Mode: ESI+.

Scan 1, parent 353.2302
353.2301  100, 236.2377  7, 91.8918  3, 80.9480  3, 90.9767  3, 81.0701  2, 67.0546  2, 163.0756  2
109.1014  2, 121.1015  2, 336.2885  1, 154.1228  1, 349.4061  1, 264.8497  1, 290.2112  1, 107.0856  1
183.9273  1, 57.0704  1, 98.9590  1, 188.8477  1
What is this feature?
Ion formula probably C18H34NaO5+. This scan alone may not settle the call. Retention 4.5 min.

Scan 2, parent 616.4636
59.0496  100 (C3H7O+), 117.0912  27 (C6H13O2+), 175.1332  11 (C9H19O3+), 57.0340  6 (C3H5O+), 115.0757  5 (C6H11O2+), 60.0530  4, 118.0946  3, 202.0845  3
233.1752  3, 101.0963  3
Which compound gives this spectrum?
Likely PPG (10), CC(O)COC(C)COC(C)COC(C)COC(C)COC(C)COC(C)COC(C)COC(C)COC(C)CO (C30H62O11, [M+NH4]+). Estimated probability 0.81. Retention 4.5 min.
Chance of each structure for C30H62O11 [M+NH4]+: PPG (10), CC(O)COC(C)COC(C)COC(C)COC(C)COC(C)COC(C)COC(C)COC(C)COC(C)CO 81% | CC(O)COC(C)COC(C)COC(C)COC(C)COCC(C)OCC(C)OCC(C)OCC(C)OCC(C)O 6% | something else 13%

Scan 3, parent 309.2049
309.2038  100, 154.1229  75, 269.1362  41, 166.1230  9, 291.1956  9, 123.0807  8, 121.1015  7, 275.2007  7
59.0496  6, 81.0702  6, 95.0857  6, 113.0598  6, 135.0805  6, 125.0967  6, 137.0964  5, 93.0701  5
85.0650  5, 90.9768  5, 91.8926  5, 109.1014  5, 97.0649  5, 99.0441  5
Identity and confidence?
Precursor loses H2O to 291.1956. Fragments with one fitting formula: 137.0964 C9H13O+, 135.0805 C9H11O+, 125.0967 C8H13O+, 123.0807 C8H11O+, 121.1015 C9H13+, 113.0598 C6H9O2+, 109.1014 C8H13+, 99.0441 C5H7O2+, 97.0649 C6H9O+, 95.0857 C7H11+, 93.0701 C7H9+, 85.0650 C5H9O+, 81.0702 C6H9+, 59.0496 C3H7O+. Retention 4.5 min.

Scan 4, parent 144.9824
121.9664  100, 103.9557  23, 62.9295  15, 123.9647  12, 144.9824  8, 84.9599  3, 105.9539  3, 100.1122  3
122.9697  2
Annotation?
Likely inorganic or metal-containing ion. Estimated probability 0.80. Retention 4.5 min.

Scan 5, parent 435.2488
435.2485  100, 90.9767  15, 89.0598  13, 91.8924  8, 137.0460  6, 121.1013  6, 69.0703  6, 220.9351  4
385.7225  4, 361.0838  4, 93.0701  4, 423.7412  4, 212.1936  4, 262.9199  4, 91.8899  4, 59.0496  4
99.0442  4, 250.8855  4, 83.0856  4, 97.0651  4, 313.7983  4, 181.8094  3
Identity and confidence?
Fragments with one fitting formula: 137.0460 C5H5N4O+, 121.1013 C9H13+, 99.0442 C5H7O2+, 97.0651 C6H9O+, 93.0701 C7H9+, 89.0598 C4H9O2+, 83.0856 C6H11+, 69.0703 C5H9+, 59.0496 C3H7O+. Often a marker: 89.0598 (polyethylene glycol unit); isomers are possible. Retention 4.5 min.

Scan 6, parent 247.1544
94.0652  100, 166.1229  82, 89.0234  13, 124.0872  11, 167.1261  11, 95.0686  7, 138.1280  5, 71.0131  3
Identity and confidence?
Ion formula C12H23O5+; adduct and structure open. This scan alone may not settle the call. Some main peaks are unassigned, so the spectrum may be mixed. Retention 4.5 min.

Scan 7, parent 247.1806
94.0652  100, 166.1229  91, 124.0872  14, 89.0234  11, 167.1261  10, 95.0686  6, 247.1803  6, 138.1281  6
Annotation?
Formula candidates: C15H23N2O+, score 0.71. Under C15H23N2O+: fragment formulas: 166.1229 C10H16NO+, 138.1281 C9H16N+, 94.0652 C6H8N+. Retention 4.5 min.

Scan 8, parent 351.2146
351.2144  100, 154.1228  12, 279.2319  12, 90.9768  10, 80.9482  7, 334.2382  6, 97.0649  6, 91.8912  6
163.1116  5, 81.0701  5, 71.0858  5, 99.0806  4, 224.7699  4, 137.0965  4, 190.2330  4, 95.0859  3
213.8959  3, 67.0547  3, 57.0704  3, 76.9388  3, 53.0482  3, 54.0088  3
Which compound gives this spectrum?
Ion formula C18H32NaO5+; adduct and structure open. This scan alone may not settle the call. Retention 4.5 min.

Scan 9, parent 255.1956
237.1850  100 (C15H25O2+), 109.1014  86 (C8H13+), 121.1014  66 (C9H13+), 191.1797  55 (C14H23+), 69.0702  54 (C5H9+), 95.0856  49 (C7H11+), 219.1745  46 (C15H23O+), 107.0857  44 (C8H11+)
135.1172  39 (C10H15+), 137.0963  37 (C9H13O+), 83.0858  33 (C6H11+), 177.1641  31 (C13H21+), 179.1436  31 (C12H19O+), 55.0548  25 (C4H7+), 161.1328  23 (C12H17+), 113.0599  22 (C6H9O2+)
97.1014  22 (C7H13+), 81.0701  21 (C6H9+), 123.0807  21 (C8H11O+), 163.1482  21 (C12H19+), 238.1883  20, 60.0449  20
What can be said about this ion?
Likely formula C15H26O3 ([M+H]+, ion C15H27O3+). Estimated probability 0.86. Retention 4.6 min.

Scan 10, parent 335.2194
335.2198  100 (C18H32NaO4+ (precursor)), 173.1176  27 (C9H17O3+), 155.1068  26 (C9H15O2+), 109.1013  20 (C8H13+), 91.8910  17, 90.9769  16, 113.0599  13 (C6H9O2+), 80.9481  12
81.0701  11 (C6H9+), 233.1650  10, 123.0806  9 (C8H11O+), 162.0514  8, 303.1332  8, 97.1013  8 (C7H13+), 114.1458  8, 89.0596  7
95.0856  7 (C7H11+), 110.0819  7
What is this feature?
Likely formula C18H32O4 ([M+Na]+, ion C18H32NaO4+). This scan alone may not settle the call. Estimated probability 0.71. Retention 4.6 min.

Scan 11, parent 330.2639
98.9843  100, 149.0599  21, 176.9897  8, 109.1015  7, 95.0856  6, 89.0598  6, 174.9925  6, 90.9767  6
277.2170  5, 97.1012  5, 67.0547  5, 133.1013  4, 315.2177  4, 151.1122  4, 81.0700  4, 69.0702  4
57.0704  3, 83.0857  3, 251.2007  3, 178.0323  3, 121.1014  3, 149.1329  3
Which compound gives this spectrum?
Likely formula C18H32O4 ([M+NH4]+, ion C18H36NO4+). Some main peaks are unassigned, so the spectrum may be mixed. Retention 4.6 min.

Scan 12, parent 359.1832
359.1829  100 (C19H28NaO5+ (precursor)), 163.0754  21 (C10H11O2+), 208.1334  11, 105.0335  11 (C7H5O+), 260.2378  7, 101.0597  5 (C5H9O2+), 95.0856  4 (C7H11+), 107.0856  4 (C8H11+)
83.0493  3 (C5H7O+), 137.9017  3, 97.0647  3 (C6H9O+), 113.9998  3, 130.1414  3, 55.0285  3, 69.0700  2 (C5H9+)
Annotation?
Ion formula probably C19H28NaO5+. This ion alone may not settle the call. Estimated probability 0.79. Retention 4.6 min.

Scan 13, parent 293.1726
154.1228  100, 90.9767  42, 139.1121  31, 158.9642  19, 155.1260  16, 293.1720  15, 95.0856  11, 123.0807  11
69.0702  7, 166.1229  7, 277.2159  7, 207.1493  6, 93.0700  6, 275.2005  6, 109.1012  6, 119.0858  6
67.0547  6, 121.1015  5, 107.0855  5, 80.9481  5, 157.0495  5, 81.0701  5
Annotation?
Ion formula C15H26NaO4+; adduct and structure open. This scan alone may not settle the call. Some main peaks are unassigned, so the spectrum may be mixed. Retention 4.6 min.

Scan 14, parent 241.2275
241.2274  100 (C14H29N2O+ (precursor)), 73.0400  49 (C2H5N2O+), 198.2219  40 (C13H28N+), 57.0704  27 (C4H9+), 83.0856  21 (C6H11+), 97.1013  17 (C7H13+), 95.0857  16 (C7H11+), 159.9691  14
69.0703  13 (C5H9+), 121.1015  13 (C9H13+), 85.0649  13 (C5H9O+), 111.1171  12 (C8H15+), 71.0859  11 (C5H11+), 109.0651  10 (C7H9O+), 91.8922  8, 111.0804  8 (C7H11O+)
138.0997  8, 99.0441  8, 106.9509  8, 97.0650  8 (C6H9O+), 107.0856  8 (C8H11+), 223.1692  7
Identity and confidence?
Likely formula C14H28N2O ([M+H]+, ion C14H29N2O+). Estimated probability 0.70. Retention 4.6 min.

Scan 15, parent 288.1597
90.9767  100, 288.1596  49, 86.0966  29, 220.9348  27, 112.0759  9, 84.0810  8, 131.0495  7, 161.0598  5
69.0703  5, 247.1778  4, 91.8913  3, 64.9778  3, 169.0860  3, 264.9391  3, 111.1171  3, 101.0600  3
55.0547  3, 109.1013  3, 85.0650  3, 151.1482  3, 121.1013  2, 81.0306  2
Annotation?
Likely formula C17H21NO3 ([M+H]+, ion C17H22NO3+). Some main peaks are unassigned, so the spectrum may be mixed. Retention 4.6 min.

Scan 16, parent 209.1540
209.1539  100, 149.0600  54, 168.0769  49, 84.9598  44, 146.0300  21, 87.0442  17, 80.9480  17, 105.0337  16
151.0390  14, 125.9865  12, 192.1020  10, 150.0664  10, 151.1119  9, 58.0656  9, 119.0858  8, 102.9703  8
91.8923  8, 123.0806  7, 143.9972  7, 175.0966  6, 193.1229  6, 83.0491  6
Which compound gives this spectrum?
Ion formula C13H21O2+; adduct and structure open. This ion alone may not settle the call. Some main peaks are unassigned, so the spectrum may be mixed. Retention 4.7 min.

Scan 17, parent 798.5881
391.2845  100 (C24H39O4+), 373.2737  75 (C24H37O3+), 309.2579  38 (C23H33+), 355.2633  38 (C24H35O2+), 392.2874  25, 374.2772  20, 337.2530  9 (C24H33O+), 310.2612  9
356.2669  9, 149.1327  5 (C11H17+), 145.1012  5 (C11H13+), 338.2559  4, 215.1793  3, 319.2425  3, 81.0700  3, 658.3428  3
660.9017  3, 360.3512  2, 772.9638  2, 577.0029  2, 81.9174  2, 64.9394  2
Identity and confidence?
Tentatively 12-Ketolithocholic acid, CC(CCC(=O)O)C1CCC2C3CCC4CC(O)CCC4(C)C3CC(=O)C12C (C24H38O4, [2M+NH4]+). Class: Steroids and steroid derivatives. This ion alone may not settle the call. Estimated probability 0.55. Retention 4.7 min.

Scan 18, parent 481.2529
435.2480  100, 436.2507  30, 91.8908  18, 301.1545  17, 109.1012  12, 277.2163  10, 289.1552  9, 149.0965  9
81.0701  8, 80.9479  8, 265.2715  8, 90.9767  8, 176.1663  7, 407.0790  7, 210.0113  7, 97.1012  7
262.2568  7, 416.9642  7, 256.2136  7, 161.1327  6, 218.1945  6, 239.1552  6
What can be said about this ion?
Precursor loses CH2O2 to 435.2480. Fragments with one fitting formula: 161.1327 C12H17+, 149.0965 C10H13O+, 109.1012 C8H13+, 97.1012 C7H13+, 81.0701 C6H9+. Retention 4.7 min.

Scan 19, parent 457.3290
457.3288  100 (C27H46NaO4+ (precursor)), 165.0911  17 (C10H13O2+), 89.0598  12, 133.0866  7, 109.1013  6 (C8H13+), 149.0964  6 (C10H13O+), 69.0701  5 (C5H9+), 139.0514  4
301.0833  4, 155.0997  4, 58.9009  4
What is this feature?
Ion formula probably C27H46NaO4+. This scan alone may not settle the call. Estimated probability 0.70. Retention 4.7 min.
Chance of each structure for C27H46O4 [M+Na]+: Cc1c(C)c2c(c(C)c1O)CCC(C)(CCCC(C)CCCC(C)(O)CCC(C)O)O2 (in silico) 9% | Cc1cc(O)cc2c1OC(C)(CCCC(C)CCCC(C)CCCC(CO)CO)CC2 4% | something else 87%

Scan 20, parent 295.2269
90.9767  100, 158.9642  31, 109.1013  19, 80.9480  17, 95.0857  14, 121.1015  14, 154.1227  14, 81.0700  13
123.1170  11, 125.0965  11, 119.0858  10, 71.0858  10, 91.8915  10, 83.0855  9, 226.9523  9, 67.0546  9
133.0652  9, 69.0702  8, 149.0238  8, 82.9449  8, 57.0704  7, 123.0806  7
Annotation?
Ion formula probably C18H31O3+. Some main peaks are unassigned, so the spectrum may be mixed. Retention 4.7 min.

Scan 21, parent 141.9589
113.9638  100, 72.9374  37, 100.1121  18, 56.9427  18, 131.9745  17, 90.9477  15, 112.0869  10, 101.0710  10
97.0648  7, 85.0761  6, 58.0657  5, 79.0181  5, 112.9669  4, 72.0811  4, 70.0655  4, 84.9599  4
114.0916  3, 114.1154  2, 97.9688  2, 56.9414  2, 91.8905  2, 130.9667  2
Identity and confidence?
Likely inorganic or metal-containing ion. Estimated probability 0.80. Retention 4.8 min.

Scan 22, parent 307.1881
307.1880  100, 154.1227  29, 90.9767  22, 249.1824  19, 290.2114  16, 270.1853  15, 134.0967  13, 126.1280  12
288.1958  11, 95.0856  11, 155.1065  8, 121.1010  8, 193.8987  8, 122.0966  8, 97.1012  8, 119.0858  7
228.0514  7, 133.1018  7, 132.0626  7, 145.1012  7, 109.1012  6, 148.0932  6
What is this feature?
Fragments with one fitting formula: 154.1227 C9H16NO+, 134.0967 C9H12N+, 126.1280 C8H16N+, 122.0966 C8H12N+, 121.1010 C9H13+, 109.1012 C8H13+, 97.1012 C7H13+, 95.0856 C7H11+. Retention 4.8 min.

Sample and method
Organism or sample type: Homo sapiens
Instrument: Q Exactive
Study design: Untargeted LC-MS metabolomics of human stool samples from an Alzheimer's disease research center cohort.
Sample: material: stool
Title: U19 Stanford ADRC Samples
Tags: metabolomics, stool samples
Accession: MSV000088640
